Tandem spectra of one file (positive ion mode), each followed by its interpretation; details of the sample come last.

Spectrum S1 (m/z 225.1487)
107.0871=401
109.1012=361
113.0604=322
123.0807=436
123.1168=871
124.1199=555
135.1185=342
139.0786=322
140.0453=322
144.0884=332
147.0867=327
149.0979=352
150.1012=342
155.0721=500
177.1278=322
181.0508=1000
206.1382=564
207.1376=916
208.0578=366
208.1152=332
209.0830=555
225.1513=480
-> Composition C13H21O3+; not identified further. A better scan would help confirm this. Much of the strong signal is not assigned to this ion. tR 2.3 min.

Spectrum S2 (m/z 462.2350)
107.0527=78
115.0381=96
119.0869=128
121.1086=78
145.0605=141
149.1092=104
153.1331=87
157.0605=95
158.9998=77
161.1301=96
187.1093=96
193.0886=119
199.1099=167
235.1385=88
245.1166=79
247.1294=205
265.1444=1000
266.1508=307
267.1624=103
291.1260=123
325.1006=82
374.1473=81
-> Ion formula probably C21H36NO10+. This ion alone may not settle the call. (p = 0.85). tR 2.5 min.
Peak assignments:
  m/z 119.0869 C9H11+
  m/z 193.0886 C11H13O3+
  m/z 265.1444 C15H21O4+
  m/z 267.1624 C15H23O4+
  m/z 374.1473 C16H24NO9+ (C5H12O lost)

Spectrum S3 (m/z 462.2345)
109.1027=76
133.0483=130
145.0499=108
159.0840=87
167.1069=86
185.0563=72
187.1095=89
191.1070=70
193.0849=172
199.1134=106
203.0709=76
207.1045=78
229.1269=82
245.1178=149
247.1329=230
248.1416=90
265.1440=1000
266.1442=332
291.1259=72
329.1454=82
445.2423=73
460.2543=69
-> Ion formula probably C21H36NO10+. This ion alone may not settle the call. (p = 0.86). tR 2.5 min.
Peak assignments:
  m/z 109.1027 C8H13+
  m/z 145.0499 C6H9O4+
  m/z 167.1069 C10H15O2+
  m/z 191.1070 C12H15O2+
  m/z 199.1134 C14H15O+
  m/z 203.0709 C12H11O3+
  m/z 207.1045 C12H15O3+
  m/z 245.1178 C15H17O3+
  m/z 247.1329 C15H19O3+
  m/z 265.1440 C15H21O4+
  m/z 329.1454 C12H25O10+

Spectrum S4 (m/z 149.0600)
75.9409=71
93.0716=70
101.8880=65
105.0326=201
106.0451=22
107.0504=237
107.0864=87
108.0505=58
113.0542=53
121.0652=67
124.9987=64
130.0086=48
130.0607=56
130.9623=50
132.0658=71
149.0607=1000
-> Ion formula probably C9H9O2+. tR 2.5 min.

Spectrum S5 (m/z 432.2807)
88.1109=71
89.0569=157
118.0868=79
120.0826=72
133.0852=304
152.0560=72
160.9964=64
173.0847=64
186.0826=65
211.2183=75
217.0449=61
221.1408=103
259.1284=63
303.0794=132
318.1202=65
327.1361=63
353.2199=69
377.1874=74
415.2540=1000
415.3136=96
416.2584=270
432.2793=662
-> Likely Nonaethylene glycol, OCCOCCOCCOCCOCCOCCOCCOCCOCCO (C18H38O10, [M+NH4]+). A better scan would help confirm this. (p = 0.71). tR 2.4 min.
Possible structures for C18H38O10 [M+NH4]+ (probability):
  Nonaethylene glycol, OCCOCCOCCOCCOCCOCCOCCOCCOCCO (71%)
  other (29%)
Peak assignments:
  m/z 152.0560 C4H10NO5+
  m/z 221.1408 C10H21O5+
  m/z 353.2199 C16H33O8+ (C2H9NO2 lost)
  m/z 415.2540 C18H39O10+ (NH3 lost)
  m/z 432.2793 precursor

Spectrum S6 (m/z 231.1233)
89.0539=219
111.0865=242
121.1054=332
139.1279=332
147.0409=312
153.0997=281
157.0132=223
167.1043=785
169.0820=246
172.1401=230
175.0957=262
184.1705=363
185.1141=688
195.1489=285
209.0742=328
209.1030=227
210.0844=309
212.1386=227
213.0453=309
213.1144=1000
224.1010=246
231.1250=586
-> Ion formula probably C11H19O5+. A better scan would help confirm this. Much of the strong signal is not assigned to this ion. tR 2.5 min.

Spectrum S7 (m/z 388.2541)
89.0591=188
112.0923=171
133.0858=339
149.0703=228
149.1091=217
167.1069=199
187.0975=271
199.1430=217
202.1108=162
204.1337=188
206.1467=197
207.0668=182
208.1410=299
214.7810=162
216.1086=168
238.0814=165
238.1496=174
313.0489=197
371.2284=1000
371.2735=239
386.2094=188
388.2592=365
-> Ion formula probably C16H38NO9+. A better scan would help confirm this. tR 2.2 min.

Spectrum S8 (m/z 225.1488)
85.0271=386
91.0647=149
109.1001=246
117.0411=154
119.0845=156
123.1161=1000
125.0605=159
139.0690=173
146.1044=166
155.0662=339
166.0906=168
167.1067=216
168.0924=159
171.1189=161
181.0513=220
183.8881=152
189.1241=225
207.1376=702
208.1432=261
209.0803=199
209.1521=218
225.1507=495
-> Composition C13H21O3+; not identified further. A better scan would help confirm this. tR 2.3 min.

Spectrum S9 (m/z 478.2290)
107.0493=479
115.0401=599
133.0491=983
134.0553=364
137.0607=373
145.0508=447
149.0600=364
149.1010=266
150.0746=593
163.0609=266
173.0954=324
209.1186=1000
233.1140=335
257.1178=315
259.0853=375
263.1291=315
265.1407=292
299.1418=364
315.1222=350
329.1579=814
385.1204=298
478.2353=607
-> Ion formula probably C21H36NO11+. (p = 0.84). tR 2.5 min.
Peak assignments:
  m/z 107.0493 C7H7O+
  m/z 115.0401 C5H7O3+
  m/z 133.0491 C5H9O4+
  m/z 137.0607 C8H9O2+
  m/z 145.0508 C6H9O4+
  m/z 149.0600 C9H9O2+
  m/z 163.0609 C6H11O5+
  m/z 209.1186 C12H17O3+
  m/z 257.1178 C16H17O3+
  m/z 259.0853 C11H15O7+
  m/z 315.1222 C18H19O5+
  m/z 478.2353 precursor

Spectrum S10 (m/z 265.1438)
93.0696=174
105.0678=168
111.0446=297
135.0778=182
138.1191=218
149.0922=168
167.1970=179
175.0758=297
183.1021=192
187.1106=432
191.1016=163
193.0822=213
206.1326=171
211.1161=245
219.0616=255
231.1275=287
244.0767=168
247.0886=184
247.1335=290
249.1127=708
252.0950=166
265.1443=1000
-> Composition C15H21O4+; not identified further. A better scan would help confirm this. tR 2.4 min.

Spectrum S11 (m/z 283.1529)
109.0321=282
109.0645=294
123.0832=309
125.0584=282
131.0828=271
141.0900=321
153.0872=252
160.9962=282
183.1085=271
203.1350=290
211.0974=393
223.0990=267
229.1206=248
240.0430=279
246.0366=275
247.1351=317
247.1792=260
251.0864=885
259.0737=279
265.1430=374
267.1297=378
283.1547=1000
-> Ion formula probably C15H23O5+. A better scan would help confirm this. Much of the strong signal is not assigned to this ion. tR 2.4 min.

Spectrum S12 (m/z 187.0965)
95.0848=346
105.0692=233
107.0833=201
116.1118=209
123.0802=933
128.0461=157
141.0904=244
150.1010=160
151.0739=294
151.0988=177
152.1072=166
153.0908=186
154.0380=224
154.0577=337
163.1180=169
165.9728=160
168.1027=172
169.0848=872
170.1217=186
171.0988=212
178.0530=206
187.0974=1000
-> Mass differences fit H2O to 169.0848, CH2O2 to 141.0904, CH2O2 + H2O to 123.0802. tR 2.3 min.

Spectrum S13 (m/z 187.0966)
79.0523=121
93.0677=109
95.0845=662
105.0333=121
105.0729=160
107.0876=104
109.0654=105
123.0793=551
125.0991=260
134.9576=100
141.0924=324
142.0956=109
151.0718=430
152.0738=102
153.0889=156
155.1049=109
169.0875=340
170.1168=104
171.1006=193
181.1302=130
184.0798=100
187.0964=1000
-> Composition C9H15O4+; not identified further. A better scan would help confirm this. tR 2.3 min.

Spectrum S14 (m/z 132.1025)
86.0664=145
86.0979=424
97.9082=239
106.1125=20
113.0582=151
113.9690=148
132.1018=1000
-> Likely formula C6H13NO2 ([M+H]+, ion C6H14NO2+). tR 2.2 min.

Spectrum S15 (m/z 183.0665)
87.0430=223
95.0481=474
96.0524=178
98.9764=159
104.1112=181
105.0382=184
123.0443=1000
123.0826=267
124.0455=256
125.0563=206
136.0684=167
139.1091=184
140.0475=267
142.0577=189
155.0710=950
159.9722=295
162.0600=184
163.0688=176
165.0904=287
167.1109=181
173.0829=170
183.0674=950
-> Composition C9H11O4+; not identified further. tR 2.5 min.

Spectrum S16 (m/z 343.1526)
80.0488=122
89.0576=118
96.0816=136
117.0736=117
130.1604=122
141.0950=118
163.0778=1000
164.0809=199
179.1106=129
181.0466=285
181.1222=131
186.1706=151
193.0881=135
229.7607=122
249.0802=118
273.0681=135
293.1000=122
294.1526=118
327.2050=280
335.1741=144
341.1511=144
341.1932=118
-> Ion formula probably C20H23O5+. A better scan would help confirm this. Much of the strong signal is not assigned to this ion. tR 2.4 min.

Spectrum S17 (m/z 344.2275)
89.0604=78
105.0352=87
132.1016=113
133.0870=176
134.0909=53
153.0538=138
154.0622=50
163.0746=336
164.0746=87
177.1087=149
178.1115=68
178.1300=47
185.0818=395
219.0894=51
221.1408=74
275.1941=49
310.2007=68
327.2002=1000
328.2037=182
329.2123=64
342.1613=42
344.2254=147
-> Composition C14H34NO8+; not identified further. A better scan would help confirm this. tR 2.2 min.

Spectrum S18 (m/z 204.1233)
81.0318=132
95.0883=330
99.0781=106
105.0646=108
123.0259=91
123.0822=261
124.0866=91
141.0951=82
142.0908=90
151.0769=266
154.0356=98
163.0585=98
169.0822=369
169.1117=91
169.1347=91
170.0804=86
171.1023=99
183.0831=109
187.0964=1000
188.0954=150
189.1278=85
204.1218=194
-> Ion formula probably C9H18NO4+. (p = 0.84). tR 2.2 min.
Peak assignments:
  m/z 123.0822 C8H11O+ (CH7NO3 lost)
  m/z 151.0769 C9H11O2+ (2 H2O + NH3 lost)
  m/z 187.0964 C9H15O4+ (NH3 lost)
  m/z 188.0954 C8H14NO4+ (CH4 lost)

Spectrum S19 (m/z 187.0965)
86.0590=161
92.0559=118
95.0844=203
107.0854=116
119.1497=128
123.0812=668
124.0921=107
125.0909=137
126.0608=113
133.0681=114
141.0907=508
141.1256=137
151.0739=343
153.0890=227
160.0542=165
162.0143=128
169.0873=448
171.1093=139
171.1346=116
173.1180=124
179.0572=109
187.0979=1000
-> Ion formula probably C9H15O4+. tR 2.3 min.

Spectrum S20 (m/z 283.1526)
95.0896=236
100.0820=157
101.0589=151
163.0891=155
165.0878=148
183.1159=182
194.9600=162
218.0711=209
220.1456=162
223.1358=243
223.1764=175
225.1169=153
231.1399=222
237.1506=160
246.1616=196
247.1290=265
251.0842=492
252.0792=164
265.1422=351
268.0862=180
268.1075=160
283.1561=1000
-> Ion formula probably C15H23O5+. A better scan would help confirm this. Much of the strong signal is not assigned to this ion. tR 2.5 min.

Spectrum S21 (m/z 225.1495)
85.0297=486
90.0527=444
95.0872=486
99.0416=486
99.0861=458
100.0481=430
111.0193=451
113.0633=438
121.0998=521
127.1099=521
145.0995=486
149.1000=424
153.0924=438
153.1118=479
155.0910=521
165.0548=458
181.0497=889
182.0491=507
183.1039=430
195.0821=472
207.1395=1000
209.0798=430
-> Ion formula probably C13H21O3+. Much of the strong signal is not assigned to this ion. tR 2.4 min.

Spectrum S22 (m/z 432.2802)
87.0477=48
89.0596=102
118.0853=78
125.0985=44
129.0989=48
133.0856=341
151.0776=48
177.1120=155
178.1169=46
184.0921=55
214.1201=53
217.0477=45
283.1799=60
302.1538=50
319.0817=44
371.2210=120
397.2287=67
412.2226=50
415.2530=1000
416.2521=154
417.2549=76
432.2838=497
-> Tentatively Nonaethylene glycol, OCCOCCOCCOCCOCCOCCOCCOCCOCCO (C18H38O10, [M+NH4]+). A better scan would help confirm this. (p = 0.59). tR 2.5 min.
Possible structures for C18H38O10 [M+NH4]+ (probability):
  Nonaethylene glycol, OCCOCCOCCOCCOCCOCCOCCOCCOCCO (59%)
  other (41%)
Peak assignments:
  m/z 89.0596 C4H9O2+
  m/z 125.0985 C8H13O+
  m/z 133.0856 C6H13O3+
  m/z 151.0776 C9H11O2+
  m/z 177.1120 C8H17O4+
  m/z 415.2530 C18H39O10+ (NH3 lost)
  m/z 416.2521 C17H38NO10+ (CH4 lost)
  m/z 432.2838 precursor

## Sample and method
Species: Homo sapiens
Acquired on: maXis
Preparation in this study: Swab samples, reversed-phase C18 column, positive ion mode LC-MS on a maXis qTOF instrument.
Method: C18 column, positive mode, maXis
Material: skin swab, head
Data set: Surferbiome Morocco
Keywords: surferbiome, americangut
Accession: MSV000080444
